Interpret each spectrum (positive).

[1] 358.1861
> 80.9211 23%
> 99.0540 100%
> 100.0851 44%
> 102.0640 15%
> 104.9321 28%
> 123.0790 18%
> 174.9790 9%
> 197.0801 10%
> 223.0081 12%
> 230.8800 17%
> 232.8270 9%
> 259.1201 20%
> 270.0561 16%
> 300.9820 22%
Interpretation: Composition C17H28NO7+; not identified further. This scan alone may not settle the call. Much of the strong signal is not assigned to this ion. It comes off at 452 s.

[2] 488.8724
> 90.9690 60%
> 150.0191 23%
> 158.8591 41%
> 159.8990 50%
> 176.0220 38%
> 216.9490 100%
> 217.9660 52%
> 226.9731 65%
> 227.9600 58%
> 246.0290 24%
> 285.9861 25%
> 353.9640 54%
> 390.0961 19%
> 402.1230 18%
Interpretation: Reads as inorganic or metal-containing ion. It comes off at 455 s.

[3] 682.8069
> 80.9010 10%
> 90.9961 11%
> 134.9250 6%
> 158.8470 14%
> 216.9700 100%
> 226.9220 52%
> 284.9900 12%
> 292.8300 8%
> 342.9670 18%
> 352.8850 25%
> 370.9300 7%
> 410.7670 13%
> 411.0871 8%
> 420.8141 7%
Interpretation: Reads as inorganic or metal-containing ion. It comes off at 453 s.

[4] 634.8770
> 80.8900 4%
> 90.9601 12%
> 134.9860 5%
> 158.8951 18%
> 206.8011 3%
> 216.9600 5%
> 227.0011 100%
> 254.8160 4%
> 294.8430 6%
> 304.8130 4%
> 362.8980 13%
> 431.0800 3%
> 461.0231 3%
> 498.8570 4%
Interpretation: Reads as inorganic or metal-containing ion. It comes off at 453 s.

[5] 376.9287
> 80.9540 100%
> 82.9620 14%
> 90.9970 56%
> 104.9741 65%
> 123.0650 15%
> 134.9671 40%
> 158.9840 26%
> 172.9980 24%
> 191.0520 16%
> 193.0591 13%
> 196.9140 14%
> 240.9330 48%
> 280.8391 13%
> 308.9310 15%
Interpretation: Reads as inorganic or metal-containing ion. It comes off at 453 s.

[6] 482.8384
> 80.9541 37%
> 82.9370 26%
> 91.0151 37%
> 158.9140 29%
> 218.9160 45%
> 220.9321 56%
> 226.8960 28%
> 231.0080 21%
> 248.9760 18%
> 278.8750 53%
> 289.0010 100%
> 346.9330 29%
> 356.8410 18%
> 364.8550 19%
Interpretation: Reads as inorganic or metal-containing ion. It comes off at 454 s.

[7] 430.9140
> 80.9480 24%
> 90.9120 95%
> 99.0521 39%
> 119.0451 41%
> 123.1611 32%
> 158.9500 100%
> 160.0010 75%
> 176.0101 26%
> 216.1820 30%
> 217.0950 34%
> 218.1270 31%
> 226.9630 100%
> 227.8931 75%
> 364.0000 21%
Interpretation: Probably not a sample metabolite as such: salt cluster ion, C6H6O12Na7+. This scan alone may not settle the call. It comes off at 453 s.

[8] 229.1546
> 54.9570 13%
> 57.0160 6%
> 69.0731 16%
> 80.9840 9%
> 83.0350 8%
> 88.0490 15%
> 90.9960 13%
> 93.0510 6%
> 95.0330 6%
> 100.0991 100%
> 108.0411 10%
> 114.1160 13%
> 115.1111 10% (C7H15O+)
> 160.9420 6%
Interpretation: Ion formula probably C11H21N2O3+. It comes off at 452 s.

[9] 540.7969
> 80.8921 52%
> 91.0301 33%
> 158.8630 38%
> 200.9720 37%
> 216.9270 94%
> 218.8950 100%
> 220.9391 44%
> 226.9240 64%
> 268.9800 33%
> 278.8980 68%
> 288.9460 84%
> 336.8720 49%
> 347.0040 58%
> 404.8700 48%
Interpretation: Reads as inorganic or metal-containing ion. It comes off at 453 s.

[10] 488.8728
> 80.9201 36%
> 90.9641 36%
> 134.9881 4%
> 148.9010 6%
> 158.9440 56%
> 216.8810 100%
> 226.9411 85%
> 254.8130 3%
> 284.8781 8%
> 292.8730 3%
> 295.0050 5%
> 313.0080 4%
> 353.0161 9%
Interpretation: Reads as inorganic or metal-containing ion. It comes off at 453 s.

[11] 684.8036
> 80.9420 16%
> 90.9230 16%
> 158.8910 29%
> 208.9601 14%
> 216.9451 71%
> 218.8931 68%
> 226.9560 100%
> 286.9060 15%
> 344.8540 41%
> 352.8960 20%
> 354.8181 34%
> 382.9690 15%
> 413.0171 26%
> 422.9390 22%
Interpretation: Reads as inorganic or metal-containing ion. It comes off at 455 s.

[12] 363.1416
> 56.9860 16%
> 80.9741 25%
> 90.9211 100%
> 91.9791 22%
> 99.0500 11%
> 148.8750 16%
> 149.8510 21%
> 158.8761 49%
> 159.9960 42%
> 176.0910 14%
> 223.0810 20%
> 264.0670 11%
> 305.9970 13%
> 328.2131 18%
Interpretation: Ion formula probably C17H24NaO7+. Another ion of the same compound would help confirm this. Much of the strong signal is not assigned to this ion. It comes off at 454 s.

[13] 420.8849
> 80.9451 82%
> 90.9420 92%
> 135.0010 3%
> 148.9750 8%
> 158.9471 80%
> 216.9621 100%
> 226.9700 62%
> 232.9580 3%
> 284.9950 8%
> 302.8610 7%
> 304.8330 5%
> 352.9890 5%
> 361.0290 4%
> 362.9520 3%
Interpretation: Reads as inorganic or metal-containing ion. It comes off at 454 s.

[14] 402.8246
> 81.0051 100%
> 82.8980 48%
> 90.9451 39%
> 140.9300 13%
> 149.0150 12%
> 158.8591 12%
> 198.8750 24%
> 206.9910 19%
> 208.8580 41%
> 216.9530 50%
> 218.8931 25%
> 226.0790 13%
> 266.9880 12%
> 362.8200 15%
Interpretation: Reads as inorganic or metal-containing ion. This scan alone may not settle the call. It comes off at 453 s.

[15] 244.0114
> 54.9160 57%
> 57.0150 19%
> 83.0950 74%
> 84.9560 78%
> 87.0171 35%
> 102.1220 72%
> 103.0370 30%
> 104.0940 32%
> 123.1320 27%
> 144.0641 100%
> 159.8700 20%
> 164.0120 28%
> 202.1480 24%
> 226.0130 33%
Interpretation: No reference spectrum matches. Formula: undetermined. It comes off at 453 s.

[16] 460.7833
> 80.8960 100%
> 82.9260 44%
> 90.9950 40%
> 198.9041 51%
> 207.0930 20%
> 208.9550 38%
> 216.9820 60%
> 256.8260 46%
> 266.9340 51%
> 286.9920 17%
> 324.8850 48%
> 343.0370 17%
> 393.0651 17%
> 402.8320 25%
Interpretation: Reads as inorganic or metal-containing ion. It comes off at 452 s.

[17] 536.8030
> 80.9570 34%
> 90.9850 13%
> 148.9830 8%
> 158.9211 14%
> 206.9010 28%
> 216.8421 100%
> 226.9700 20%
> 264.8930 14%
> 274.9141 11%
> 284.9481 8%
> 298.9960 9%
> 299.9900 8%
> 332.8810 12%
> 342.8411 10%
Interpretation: Reads as inorganic or metal-containing ion. It comes off at 453 s.

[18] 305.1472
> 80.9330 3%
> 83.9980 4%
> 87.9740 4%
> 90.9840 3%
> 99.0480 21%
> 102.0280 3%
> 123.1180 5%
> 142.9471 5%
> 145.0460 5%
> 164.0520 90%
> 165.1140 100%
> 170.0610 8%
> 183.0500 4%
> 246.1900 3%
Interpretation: Composition C14H22N2NaO4+; not identified further. This scan alone may not settle the call. Much of the strong signal is not assigned to this ion. It comes off at 453 s.

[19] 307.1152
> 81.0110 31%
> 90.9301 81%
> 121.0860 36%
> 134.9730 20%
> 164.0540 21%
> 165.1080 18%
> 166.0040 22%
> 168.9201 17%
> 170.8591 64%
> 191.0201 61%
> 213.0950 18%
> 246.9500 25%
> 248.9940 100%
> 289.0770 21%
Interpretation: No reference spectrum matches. Formula: undetermined. It comes off at 453 s.

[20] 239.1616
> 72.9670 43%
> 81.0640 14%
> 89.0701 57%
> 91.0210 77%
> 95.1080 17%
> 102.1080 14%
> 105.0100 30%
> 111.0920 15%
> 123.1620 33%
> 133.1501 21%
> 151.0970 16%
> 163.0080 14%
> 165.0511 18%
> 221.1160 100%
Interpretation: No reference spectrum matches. Formula: undetermined. It comes off at 454 s.

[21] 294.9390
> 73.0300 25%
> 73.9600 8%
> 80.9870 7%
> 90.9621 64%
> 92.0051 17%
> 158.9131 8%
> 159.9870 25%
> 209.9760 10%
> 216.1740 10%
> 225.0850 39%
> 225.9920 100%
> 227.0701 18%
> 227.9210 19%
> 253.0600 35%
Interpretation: Probably not a sample metabolite as such: salt cluster ion, C4O4F6Na3+. This scan alone may not settle the call. It comes off at 454 s.

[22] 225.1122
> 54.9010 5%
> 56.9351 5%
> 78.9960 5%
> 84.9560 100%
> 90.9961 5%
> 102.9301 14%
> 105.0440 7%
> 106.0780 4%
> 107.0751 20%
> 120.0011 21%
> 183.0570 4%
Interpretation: Composition C12H17O4+; not identified further. This scan alone may not settle the call. Much of the strong signal is not assigned to this ion. It comes off at 453 s.

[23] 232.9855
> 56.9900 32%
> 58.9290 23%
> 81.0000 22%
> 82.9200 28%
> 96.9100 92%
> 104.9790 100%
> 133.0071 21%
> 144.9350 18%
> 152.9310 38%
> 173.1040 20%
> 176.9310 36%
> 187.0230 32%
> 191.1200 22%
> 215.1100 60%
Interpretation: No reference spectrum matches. Formula: undetermined. It comes off at 453 s.

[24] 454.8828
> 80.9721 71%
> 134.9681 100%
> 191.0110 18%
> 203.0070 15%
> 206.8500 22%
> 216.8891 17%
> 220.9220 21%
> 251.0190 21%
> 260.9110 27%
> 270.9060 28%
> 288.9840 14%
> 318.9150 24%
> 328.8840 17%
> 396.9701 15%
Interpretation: Reads as inorganic or metal-containing ion. It comes off at 454 s.

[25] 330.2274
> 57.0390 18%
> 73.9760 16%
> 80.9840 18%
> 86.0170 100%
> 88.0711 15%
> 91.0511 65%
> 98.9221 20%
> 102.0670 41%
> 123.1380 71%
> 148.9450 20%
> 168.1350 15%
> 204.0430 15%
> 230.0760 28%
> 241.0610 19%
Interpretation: Ion formula probably C17H32NO5+. Much of the strong signal is not assigned to this ion. It comes off at 455 s.

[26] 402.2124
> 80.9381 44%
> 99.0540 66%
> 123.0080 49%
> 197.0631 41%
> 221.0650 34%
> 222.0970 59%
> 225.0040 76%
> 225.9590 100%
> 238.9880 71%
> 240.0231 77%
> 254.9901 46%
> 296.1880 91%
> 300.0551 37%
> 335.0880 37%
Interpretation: Reads as siloxane background ion. This scan alone may not settle the call. It comes off at 453 s.

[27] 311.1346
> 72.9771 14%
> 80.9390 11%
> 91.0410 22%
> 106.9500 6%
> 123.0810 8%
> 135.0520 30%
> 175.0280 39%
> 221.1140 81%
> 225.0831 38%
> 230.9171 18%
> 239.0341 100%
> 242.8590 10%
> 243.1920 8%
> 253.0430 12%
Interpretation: Reads as siloxane background ion. This scan alone may not settle the call. It comes off at 452 s.

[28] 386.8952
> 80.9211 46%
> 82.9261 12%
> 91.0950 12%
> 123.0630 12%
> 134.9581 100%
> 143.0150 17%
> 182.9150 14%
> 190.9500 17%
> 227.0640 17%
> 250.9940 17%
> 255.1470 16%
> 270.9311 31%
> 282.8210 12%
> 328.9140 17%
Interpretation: Reads as inorganic or metal-containing ion. It comes off at 453 s.

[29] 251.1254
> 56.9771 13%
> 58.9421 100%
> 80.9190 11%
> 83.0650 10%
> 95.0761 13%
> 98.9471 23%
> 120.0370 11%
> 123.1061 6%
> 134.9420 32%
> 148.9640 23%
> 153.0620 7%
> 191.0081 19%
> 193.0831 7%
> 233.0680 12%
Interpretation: Ion formula probably C12H20NaO4+. Much of the strong signal is not assigned to this ion. It comes off at 452 s.

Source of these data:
Sample origin: Homo sapiens
Mass spectrometer: Orbitrap Eclipse
Preparation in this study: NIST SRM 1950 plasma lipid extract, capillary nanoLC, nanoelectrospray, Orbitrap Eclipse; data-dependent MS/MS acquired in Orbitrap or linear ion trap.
Method: MS/MS in quadrupole linear ion trap
Material: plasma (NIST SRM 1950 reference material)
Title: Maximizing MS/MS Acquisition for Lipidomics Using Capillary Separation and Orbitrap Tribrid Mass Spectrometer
Tags: lipidomics, nanoLC, tribrid instrument
